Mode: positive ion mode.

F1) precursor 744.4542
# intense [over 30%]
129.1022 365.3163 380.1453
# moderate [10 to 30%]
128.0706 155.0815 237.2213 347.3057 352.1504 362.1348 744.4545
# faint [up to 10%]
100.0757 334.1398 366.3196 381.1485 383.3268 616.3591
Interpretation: Best ion formula, uncertain: C39H62N5O9+. This ion alone may not settle the call. (p = 0.52). Elutes at 7.9 min.
Peaks: 100.0757 C5H10NO+ | 128.0706 C6H10NO2+ | 129.1022 C6H13N2O+ | 155.0815 C7H11N2O2+ | 237.2213 C16H29O+ | 334.1398 C16H20N3O5+ | 347.3057 C22H39N2O+ | 352.1504 C16H22N3O6+ | 362.1348 C17H20N3O6+ | 365.3163 C22H41N2O2+ | 383.3268 C22H43N2O3+ | 616.3591 C33H50N3O8+ (loss of C6H12N2O) | 744.4545 C39H62N5O9+ precursor

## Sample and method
Source: Streptomyces sp.
Instrument: Q Exactive
Extract: methanol
Medium: ISP-2 agar
Material: culture extract
Time: 14 days
Method: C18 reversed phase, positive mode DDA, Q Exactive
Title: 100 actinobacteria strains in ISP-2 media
